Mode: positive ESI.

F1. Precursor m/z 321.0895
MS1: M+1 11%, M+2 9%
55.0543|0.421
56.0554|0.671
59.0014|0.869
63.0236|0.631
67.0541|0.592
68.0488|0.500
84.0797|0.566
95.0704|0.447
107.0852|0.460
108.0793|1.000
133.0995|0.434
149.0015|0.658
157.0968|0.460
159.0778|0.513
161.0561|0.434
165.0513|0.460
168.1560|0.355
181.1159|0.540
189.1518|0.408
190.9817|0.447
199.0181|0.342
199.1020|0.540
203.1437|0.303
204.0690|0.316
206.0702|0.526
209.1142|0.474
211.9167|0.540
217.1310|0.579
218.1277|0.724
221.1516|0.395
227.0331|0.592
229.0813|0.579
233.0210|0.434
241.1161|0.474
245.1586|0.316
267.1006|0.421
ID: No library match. No formula scored well. Fragments with one fitting formula: 84.0797 C5H10N+, 55.0543 C4H7+. Eluted at 8.5 min. CE 20.

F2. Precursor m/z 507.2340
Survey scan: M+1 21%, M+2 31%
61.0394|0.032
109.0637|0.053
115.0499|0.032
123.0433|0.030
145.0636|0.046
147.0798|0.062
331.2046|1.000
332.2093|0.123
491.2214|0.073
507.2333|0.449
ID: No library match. Candidate ion formulas, none certain: C26H36KN4O4+ (100% of fragment height). If right, neutral C26H36N4O4, [M+K]+. Under C26H36KN4O4+: fragments: 147.0798 C10H11O+, 145.0636 C10H9O+, 109.0637 C7H9O+. Eluted at 7.9 min. CE 20.

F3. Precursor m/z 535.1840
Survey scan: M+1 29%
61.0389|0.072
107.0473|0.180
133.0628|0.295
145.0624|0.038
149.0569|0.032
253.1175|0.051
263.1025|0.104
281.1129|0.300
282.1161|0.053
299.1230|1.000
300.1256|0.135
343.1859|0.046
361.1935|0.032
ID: Ion formula probably C25H36KO10+. Another ion of the same compound would help confirm this. Eluted at 8.8 min. CE 20.
Peaks:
- 107.0473 = C7H7O+
- 133.0628 = C9H9O+
- 253.1175 = C12H22KO3+

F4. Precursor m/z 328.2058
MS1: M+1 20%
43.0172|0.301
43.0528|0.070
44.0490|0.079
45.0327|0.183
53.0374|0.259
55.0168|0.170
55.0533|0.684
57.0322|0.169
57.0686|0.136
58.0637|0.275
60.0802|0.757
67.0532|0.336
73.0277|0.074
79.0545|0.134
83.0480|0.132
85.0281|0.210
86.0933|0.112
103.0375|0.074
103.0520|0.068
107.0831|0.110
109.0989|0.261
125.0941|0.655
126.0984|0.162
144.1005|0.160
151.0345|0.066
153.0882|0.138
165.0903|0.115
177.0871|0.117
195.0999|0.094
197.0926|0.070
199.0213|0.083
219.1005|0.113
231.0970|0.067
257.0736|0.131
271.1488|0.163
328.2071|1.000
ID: Ion formula C17H30NO5+; adduct and structure open. A better scan would help confirm this. Eluted at 8.0 min. CE 20.
Peaks:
- 43.0172 = C2H3O+
- 43.0528 = C3H7+
- 44.0490 = C2H6N+
- 45.0327 = C2H5O+
- 53.0374 = C4H5+
- 55.0168 = C3H3O+
- 55.0533 = C4H7+
- 57.0322 = C3H5O+
- 57.0686 = C4H9+
- 58.0637 = C3H8N+
- 60.0802 = C3H10N+
- 67.0532 = C5H7+
- 73.0277 = C3H5O2+
- 79.0545 = C6H7+
- 83.0480 = C5H7O+
- 85.0281 = C4H5O2+
- 103.0375 = C4H7O3+
- 103.0520 = C8H7+
- 107.0831 = C8H11+
- 109.0989 = C8H13+
- 125.0941 = C8H13O+
- 144.1005 = C7H14NO2+
- 165.0903 = C10H13O2+
- 195.0999 = C11H15O3+
- 328.2071 = C17H30NO5+ precursor

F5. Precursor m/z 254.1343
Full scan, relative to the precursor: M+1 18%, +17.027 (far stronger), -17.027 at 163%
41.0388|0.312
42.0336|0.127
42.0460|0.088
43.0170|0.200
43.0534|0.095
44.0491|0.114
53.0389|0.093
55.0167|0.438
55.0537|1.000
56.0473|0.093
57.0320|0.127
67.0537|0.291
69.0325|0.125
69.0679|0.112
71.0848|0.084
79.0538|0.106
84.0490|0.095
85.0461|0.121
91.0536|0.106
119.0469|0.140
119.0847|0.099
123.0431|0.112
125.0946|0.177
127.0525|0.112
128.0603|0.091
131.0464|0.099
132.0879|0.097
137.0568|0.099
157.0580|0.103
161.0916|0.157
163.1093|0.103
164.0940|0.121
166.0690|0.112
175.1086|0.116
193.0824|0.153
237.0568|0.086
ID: Ion formula probably C13H20NO4+. Another ion of the same compound would help confirm this. Eluted at 8.5 min. CE 20.
Peaks:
- 41.0388 = C3H5+
- 43.0170 = C2H3O+
- 43.0534 = C3H7+
- 53.0389 = C4H5+
- 55.0167 = C3H3O+
- 55.0537 = C4H7+
- 57.0320 = C3H5O+
- 67.0537 = C5H7+
- 69.0325 = C4H5O+
- 69.0679 = C5H9+
- 71.0848 = C5H11+
- 79.0538 = C6H7+
- 91.0536 = C7H7+
- 119.0469 = C8H7O+
- 119.0847 = C9H11+
- 123.0431 = C7H7O2+
- 125.0946 = C8H13O+
- 127.0525 = C10H7+
- 163.1093 = C11H15O+ loss of C2H5NO3

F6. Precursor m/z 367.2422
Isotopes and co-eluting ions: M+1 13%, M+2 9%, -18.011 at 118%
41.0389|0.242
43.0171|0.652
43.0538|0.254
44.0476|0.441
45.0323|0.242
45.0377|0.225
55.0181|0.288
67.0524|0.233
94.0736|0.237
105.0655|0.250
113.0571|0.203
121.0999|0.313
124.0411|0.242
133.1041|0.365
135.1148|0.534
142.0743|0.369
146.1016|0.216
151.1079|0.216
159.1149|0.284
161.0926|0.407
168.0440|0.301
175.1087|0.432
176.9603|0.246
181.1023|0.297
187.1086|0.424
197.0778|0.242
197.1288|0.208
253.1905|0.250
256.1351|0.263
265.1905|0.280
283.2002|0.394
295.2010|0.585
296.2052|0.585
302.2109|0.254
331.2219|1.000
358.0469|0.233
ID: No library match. No formula scored well. Mass differences fit 2 H2O to 331.2219. Fragments with one fitting formula: 55.0181 C3H3O+, 45.0323 C2H5O+, 44.0476 C2H6N+, 43.0538 C3H7+, 43.0171 C2H3O+, 41.0389 C3H5+. Eluted at 8.7 min. CE 20.

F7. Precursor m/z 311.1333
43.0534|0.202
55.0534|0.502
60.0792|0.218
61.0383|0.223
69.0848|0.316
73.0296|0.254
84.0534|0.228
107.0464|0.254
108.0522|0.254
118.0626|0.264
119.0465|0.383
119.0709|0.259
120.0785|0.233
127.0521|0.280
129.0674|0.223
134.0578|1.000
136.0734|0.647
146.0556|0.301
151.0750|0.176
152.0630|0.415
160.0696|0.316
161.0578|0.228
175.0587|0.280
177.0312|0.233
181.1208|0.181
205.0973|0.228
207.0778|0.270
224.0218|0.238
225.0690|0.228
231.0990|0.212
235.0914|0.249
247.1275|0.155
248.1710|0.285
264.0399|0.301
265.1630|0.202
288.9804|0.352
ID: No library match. No formula scored well. Fragments with one fitting formula: 84.0534 C3H6N3+, 73.0296 C3H5O2+, 60.0792 C3H10N+, 55.0534 C4H7+, 43.0534 C3H7+. Eluted at 8.0 min. CE 20.

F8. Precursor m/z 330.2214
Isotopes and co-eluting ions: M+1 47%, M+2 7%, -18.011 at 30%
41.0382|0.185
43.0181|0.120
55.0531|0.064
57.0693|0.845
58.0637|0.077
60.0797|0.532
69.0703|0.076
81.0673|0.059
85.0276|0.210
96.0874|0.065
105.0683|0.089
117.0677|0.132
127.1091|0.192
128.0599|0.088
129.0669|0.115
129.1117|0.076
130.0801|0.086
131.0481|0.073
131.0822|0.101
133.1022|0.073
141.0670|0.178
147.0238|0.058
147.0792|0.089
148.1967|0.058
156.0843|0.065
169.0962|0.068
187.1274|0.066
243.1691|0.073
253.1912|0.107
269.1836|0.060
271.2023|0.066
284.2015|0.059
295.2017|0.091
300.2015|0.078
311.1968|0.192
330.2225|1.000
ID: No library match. No formula scored well. Fragments with one fitting formula: 69.0703 C5H9+, 60.0797 C3H10N+, 58.0637 C3H8N+, 57.0693 C4H9+, 55.0531 C4H7+, 43.0181 C2H3O+, 41.0382 C3H5+. Eluted at 8.9 min. CE 20.

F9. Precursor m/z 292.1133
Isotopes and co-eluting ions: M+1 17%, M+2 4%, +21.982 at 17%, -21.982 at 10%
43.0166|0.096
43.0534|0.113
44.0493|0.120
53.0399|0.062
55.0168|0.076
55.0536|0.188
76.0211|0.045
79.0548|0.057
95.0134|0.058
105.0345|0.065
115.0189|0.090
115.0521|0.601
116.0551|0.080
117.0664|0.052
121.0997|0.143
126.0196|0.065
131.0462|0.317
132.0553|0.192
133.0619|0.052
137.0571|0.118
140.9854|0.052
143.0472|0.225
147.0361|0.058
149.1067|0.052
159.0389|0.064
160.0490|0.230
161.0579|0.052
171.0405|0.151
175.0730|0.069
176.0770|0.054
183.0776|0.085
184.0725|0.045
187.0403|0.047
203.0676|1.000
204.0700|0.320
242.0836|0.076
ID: Likely formula C15H17NO5 ([M+H]+, ion C15H18NO5+). A better scan would help confirm this. Eluted at 8.7 min. CE 20.
Peaks:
- 43.0166 = C2H3O+
- 43.0534 = C3H7+
- 44.0493 = C2H6N+
- 53.0399 = C4H5+
- 55.0168 = C3H3O+
- 55.0536 = C4H7+
- 79.0548 = C6H7+
- 95.0134 = C5H3O2+
- 105.0345 = C7H5O+
- 115.0521 = C9H7+
- 121.0997 = C9H13+
- 126.0196 = C5H4NO3+
- 137.0571 = C8H9O2+
- 143.0472 = C10H7O+
- 161.0579 = C10H9O2+
- 175.0730 = C11H11O2+
- 183.0776 = C13H11O+
- 203.0676 = C12H11O3+ loss of C3H7NO2

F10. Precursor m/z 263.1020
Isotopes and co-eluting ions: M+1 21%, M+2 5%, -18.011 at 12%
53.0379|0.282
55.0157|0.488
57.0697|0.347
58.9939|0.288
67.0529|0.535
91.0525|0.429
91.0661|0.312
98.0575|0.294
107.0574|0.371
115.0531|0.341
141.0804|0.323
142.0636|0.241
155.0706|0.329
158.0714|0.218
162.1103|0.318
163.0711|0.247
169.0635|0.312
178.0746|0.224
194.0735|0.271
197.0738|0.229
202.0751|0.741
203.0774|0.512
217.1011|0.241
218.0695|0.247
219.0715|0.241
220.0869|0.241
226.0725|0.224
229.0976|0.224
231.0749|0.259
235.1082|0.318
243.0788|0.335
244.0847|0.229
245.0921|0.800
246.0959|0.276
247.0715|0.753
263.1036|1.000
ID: Ion formula probably C18H15O2+. Another ion of the same compound would help confirm this. Eluted at 8.8 min. CE 20.
Peaks:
- 53.0379 = C4H5+
- 55.0157 = C3H3O+
- 67.0529 = C5H7+
- 91.0525 = C7H7+
- 115.0531 = C9H7+
- 169.0635 = C12H9O+ loss of C6H6O
- 217.1011 = C17H13+ loss of CH2O2
- 235.1082 = C17H15O+ loss of CO
- 245.0921 = C18H13O+ loss of H2O
- 247.0715 = C17H11O2+ loss of CH4
- 263.1036 = C18H15O2+ precursor

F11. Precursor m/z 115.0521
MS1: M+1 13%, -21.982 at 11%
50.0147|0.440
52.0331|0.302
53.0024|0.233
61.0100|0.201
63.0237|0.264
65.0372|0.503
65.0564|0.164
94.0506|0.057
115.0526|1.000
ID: Ion formula probably C9H7+. May be an in-source fragment. Eluted at 9.3 min. CE 20.
Peaks:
- 63.0237 = C5H3+ loss of C4H4
- 65.0372 = C5H5+ loss of C4H2
- 115.0526 = C9H7+ precursor

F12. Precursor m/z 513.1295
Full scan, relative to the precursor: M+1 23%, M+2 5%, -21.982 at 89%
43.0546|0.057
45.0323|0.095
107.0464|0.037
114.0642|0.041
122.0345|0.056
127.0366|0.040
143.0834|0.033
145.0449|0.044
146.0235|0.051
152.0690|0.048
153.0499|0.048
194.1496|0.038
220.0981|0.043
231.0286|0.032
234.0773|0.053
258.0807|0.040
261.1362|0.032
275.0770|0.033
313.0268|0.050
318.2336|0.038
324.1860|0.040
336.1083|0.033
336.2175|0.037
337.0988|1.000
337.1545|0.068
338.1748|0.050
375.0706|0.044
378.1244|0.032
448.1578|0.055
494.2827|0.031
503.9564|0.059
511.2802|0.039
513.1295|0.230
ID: Ion formula probably C24H26NaO11+. Another ion of the same compound would help confirm this. Some main peaks are unassigned, so the spectrum may be mixed. Eluted at 8.3 min. CE 20.

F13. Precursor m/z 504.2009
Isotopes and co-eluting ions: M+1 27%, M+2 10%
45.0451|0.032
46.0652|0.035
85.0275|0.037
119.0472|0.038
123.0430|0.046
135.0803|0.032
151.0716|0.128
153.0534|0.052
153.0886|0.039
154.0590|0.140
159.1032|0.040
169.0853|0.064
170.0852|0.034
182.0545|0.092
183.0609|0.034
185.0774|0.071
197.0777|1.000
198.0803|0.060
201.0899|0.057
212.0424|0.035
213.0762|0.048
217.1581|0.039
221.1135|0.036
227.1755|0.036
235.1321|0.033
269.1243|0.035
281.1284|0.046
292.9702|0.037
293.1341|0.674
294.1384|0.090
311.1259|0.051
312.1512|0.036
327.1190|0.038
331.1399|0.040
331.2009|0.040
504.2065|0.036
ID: Likely formula C22H30O12 ([M+NH4]+, ion C22H34NO12+). A better scan would help confirm this. Eluted at 8.2 min. CE 20.
Peaks:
- 123.0430 = C7H7O2+
- 153.0534 = C8H9O3+
- 169.0853 = C9H13O3+
- 197.0777 = C10H13O4+
- 201.0899 = C13H13O2+
- 213.0762 = C10H13O5+
- 293.1341 = C16H21O5+
- 311.1259 = C19H19O4+
- 331.1399 = C15H23O8+
- 504.2065 = C22H34NO12+ precursor

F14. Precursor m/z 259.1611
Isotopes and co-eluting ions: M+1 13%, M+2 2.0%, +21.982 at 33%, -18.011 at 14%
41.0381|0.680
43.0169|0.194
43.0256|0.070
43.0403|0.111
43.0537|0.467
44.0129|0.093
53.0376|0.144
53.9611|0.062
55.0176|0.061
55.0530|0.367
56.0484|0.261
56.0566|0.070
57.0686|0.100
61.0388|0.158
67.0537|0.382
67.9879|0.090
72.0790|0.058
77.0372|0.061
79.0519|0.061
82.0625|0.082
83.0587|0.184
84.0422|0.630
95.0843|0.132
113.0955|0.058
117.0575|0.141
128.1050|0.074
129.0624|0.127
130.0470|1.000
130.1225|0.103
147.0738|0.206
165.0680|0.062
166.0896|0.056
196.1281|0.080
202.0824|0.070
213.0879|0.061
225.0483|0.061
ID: Likely formula C12H22N2O4 ([M+H]+, ion C12H23N2O4+). Class: Carboxylic acids and derivatives. Eluted at 8.1 min. CE 20.
Chance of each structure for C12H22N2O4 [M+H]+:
- Gln-C7:0, CCCCCCC(=O)NC(CCC(N)=O)C(=O)O (0.07)
- 4-methylhexanoylglutamine, CCC(C)CCC(=O)NC(CCC(N)=O)C(=O)O (0.03)
- none of these (0.90)
Peaks:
- 41.0381 = C3H5+
- 43.0169 = C2H3O+
- 43.0537 = C3H7+
- 44.0129 = CH2NO+
- 53.0376 = C4H5+
- 55.0176 = C3H3O+
- 55.0530 = C4H7+
- 56.0484 = C3H6N+
- 57.0686 = C4H9+
- 67.0537 = C5H7+
- 72.0790 = C4H10N+
- 77.0372 = C6H5+
- 79.0519 = C6H7+
- 83.0587 = C4H7N2+
- 84.0422 = C4H6NO+
- 95.0843 = C7H11+
- 113.0955 = C7H13O+
- 128.1050 = C7H14NO+
- 130.1225 = C7H16NO+
- 147.0738 = C5H11N2O3+

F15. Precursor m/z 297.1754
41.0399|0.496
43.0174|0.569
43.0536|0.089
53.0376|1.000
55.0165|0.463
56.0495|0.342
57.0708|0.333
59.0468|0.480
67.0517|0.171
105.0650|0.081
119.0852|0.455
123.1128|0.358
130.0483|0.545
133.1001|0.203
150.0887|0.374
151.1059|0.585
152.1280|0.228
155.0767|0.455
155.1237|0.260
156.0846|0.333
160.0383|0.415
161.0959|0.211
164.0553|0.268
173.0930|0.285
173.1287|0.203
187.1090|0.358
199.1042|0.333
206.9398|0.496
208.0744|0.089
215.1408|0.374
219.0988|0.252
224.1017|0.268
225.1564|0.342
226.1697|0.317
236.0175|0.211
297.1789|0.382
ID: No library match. No formula scored well. Fragments with one fitting formula: 57.0708 C4H9+, 56.0495 C3H6N+, 55.0165 C3H3O+, 43.0536 C3H7+, 43.0174 C2H3O+, 41.0399 C3H5+. The spectrum may be mixed. Eluted at 9.4 min. CE 20.

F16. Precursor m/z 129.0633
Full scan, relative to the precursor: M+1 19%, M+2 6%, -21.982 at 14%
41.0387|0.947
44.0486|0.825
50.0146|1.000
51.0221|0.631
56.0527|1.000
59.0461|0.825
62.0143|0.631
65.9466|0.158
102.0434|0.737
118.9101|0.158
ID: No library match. No formula scored well. Fragments with one fitting formula: 44.0486 C2H6N+. Eluted at 8.1 min. CE 20.

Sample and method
Species: Homo sapiens
Mass spectrometer: Bruker TIMS tof MS
Extract: untreated raw urine
Material: urine
Run details: sample source: Urine; factor: Metabolite peak Area
Dataset: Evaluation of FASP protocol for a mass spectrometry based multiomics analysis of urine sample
